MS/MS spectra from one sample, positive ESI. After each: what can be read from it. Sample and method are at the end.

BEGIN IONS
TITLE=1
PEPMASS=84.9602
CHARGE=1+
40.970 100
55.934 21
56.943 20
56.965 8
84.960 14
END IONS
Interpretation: Reads as inorganic or metal-containing ion.

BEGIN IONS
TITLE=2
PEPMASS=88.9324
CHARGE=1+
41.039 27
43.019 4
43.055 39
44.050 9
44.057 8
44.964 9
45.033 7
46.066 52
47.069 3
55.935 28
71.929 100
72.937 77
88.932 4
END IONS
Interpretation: Reads as iron adduct ion (FeHO2+).

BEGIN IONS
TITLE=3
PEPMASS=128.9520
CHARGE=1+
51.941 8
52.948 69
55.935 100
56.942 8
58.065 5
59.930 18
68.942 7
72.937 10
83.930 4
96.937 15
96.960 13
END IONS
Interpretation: Reads as inorganic or metal-containing ion.

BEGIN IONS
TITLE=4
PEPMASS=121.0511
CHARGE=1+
52.019 5 C3H2N+ (C2H3N3 lost)
65.039 2
67.029 25 C3H3N2+ (C2H2N2 lost)
94.040 56 C4H4N3+ (HCN lost)
121.051 100 C5H5N4+ (precursor)
END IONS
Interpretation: [M+H]+ of C5H4N4, probably Purine, c1ncc2nc[nH]c2n1.
Possible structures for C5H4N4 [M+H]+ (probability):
- 86% Purine, c1ncc2nc[nH]c2n1
- 14% none of these

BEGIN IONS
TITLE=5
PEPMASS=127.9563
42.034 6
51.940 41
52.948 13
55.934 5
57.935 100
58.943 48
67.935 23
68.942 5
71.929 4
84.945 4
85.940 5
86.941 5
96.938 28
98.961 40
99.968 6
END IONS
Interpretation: Reads as inorganic or metal-containing ion.

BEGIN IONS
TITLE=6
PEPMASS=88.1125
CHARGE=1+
41.039 60 C3H5+ (C2H9N lost)
43.055 60 C3H7+ (C2H7N lost)
44.050 15 C2H6N+ (C3H8 lost)
46.066 100 C2H8N+ (C3H6 lost)
55.934 5
55.958 7
58.065 3
59.931 4
60.081 7 C3H10N+ (C2H4 lost)
88.112 12 C5H14N+ (precursor)
END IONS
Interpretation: Likely formula C5H13N ([M+H]+, ion C5H14N+). Class: Organonitrogen compounds.
Possible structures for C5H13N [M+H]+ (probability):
- 16% N-ethylpropan-1-amine, CCCNCC
- 8% N,N-dimethylpropan-1-amine, CCCN(C)C
- 4% N-ethylpropan-2-amine, CCNC(C)C
- 3% methanidyl-methyl-propan-2-ylazanium, [CH2-][NH+](C)C(C)C
- 69% none of these

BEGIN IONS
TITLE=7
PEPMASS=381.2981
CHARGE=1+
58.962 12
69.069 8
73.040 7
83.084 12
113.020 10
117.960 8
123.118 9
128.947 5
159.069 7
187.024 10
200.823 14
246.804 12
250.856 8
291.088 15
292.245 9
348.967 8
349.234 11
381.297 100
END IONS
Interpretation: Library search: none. Formula: undetermined. Small ions: 73.040 C2H5N2O+.

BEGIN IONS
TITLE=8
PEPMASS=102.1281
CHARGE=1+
41.039 4 C3H5+ (C3H11N lost)
44.050 15 C2H6N+ (C4H10 lost)
46.066 46 C2H8N+ (C4H8 lost)
56.937 5
57.071 9 C4H9+ (C2H7N lost)
57.935 5
58.065 100 C3H8N+ (C3H8 lost)
72.081 23 C4H10N+ (C2H6 lost)
72.937 6
74.097 47 C4H12N+ (C2H4 lost)
102.128 44 C6H16N+ (precursor)
END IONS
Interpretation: [M+H]+ of C6H15N, probably Triethylamine, CCN(CC)CC. Class: Organonitrogen compounds.
Possible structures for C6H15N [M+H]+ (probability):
- 80% Triethylamine, CCN(CC)CC
- 20% none of these

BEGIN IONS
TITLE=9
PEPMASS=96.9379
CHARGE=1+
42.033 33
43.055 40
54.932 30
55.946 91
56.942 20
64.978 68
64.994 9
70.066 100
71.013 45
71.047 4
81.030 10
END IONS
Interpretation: Reads as inorganic or metal-containing ion. A better scan would help confirm this.

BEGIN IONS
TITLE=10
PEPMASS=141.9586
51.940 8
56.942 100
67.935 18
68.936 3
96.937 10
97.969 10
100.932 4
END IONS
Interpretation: Reads as inorganic or metal-containing ion.

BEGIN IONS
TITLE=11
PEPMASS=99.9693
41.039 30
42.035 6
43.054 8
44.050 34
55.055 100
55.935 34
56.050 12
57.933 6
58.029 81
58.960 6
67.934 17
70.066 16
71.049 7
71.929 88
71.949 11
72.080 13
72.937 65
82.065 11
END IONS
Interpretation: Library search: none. Formula: undetermined.

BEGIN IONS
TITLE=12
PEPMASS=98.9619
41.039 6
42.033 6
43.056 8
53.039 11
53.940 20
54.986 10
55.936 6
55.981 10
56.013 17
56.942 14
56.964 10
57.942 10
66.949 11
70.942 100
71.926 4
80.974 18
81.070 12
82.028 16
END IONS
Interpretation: Reads as inorganic or metal-containing ion.

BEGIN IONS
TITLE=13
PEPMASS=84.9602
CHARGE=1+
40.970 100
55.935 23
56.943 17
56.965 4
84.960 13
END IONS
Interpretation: Reads as inorganic or metal-containing ion.

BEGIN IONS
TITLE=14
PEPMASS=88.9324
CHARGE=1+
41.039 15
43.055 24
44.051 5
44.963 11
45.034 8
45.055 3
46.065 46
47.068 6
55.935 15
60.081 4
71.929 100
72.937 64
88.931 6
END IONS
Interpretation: Reads as iron adduct ion (FeHO2+).

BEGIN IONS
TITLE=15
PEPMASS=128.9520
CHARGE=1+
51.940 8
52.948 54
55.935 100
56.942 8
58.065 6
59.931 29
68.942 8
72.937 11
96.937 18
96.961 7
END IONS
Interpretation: Reads as inorganic or metal-containing ion.

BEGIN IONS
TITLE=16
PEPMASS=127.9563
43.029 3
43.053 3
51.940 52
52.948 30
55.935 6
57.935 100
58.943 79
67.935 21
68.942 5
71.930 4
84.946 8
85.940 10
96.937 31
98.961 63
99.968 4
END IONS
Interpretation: Reads as inorganic or metal-containing ion.

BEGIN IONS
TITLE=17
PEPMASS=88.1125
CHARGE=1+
41.039 30 C3H5+ (C2H9N lost)
43.055 54 C3H7+ (C2H7N lost)
44.050 15 C2H6N+ (C3H8 lost)
46.065 100 C2H8N+ (C3H6 lost)
55.935 9
58.065 5 C3H8N+ (C2H6 lost)
60.081 7 C3H10N+ (C2H4 lost)
88.112 7 C5H14N+ (precursor)
END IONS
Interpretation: Likely formula C5H13N ([M+H]+, ion C5H14N+). Class: Organonitrogen compounds.
Possible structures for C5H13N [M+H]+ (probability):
- 16% N-ethylpropan-1-amine, CCCNCC
- 8% N,N-dimethylpropan-1-amine, CCCN(C)C
- 4% N-ethylpropan-2-amine, CCNC(C)C
- 3% methanidyl-methyl-propan-2-ylazanium, [CH2-][NH+](C)C(C)C
- 69% none of these

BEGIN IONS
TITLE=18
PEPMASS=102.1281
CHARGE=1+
41.039 13 C3H5+ (C3H11N lost)
44.050 10 C2H6N+ (C4H10 lost)
46.066 46 C2H8N+ (C4H8 lost)
55.935 6
57.069 3
58.066 100 C3H8N+ (C3H8 lost)
72.081 26 C4H10N+ (C2H6 lost)
72.937 5
73.938 9
74.096 42 C4H12N+ (C2H4 lost)
84.937 6
102.128 38 C6H16N+ (precursor)
END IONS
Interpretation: [M+H]+ of C6H15N, probably Triethylamine, CCN(CC)CC.
Possible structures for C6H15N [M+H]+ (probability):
- 80% Triethylamine, CCN(CC)CC
- 20% none of these

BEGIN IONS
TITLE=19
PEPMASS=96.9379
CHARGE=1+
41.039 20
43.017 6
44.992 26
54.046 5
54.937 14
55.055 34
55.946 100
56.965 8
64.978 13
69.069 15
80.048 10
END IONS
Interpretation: Reads as inorganic or metal-containing ion.

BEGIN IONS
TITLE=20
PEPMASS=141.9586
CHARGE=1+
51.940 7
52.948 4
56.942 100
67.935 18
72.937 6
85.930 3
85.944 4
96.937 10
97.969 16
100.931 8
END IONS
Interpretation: Reads as inorganic or metal-containing ion.

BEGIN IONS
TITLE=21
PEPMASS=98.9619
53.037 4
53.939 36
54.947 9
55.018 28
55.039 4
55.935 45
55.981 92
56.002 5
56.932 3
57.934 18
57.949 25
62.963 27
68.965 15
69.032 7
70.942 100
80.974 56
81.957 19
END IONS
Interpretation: Reads as inorganic or metal-containing ion.

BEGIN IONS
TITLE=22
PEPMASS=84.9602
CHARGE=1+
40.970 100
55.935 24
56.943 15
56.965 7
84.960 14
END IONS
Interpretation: Reads as inorganic or metal-containing ion.

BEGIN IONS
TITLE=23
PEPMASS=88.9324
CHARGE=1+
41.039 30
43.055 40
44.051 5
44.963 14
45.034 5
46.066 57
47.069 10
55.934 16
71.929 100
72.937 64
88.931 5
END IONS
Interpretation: Reads as iron adduct ion (FeHO2+).

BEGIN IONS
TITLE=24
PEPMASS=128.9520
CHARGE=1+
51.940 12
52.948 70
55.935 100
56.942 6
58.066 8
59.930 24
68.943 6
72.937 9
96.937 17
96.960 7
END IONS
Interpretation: Reads as inorganic or metal-containing ion.

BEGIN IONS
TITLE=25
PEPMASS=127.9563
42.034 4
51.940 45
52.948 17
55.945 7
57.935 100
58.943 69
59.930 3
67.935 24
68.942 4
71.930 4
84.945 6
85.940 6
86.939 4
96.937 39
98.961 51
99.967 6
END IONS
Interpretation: Reads as inorganic or metal-containing ion.

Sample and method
Source: Homo sapiens
MS platform: 6545 Q-TOF LC/MS
Study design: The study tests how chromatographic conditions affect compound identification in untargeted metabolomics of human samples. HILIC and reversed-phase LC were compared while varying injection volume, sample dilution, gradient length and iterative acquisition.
Sample: dose: 10 uL injection
Project: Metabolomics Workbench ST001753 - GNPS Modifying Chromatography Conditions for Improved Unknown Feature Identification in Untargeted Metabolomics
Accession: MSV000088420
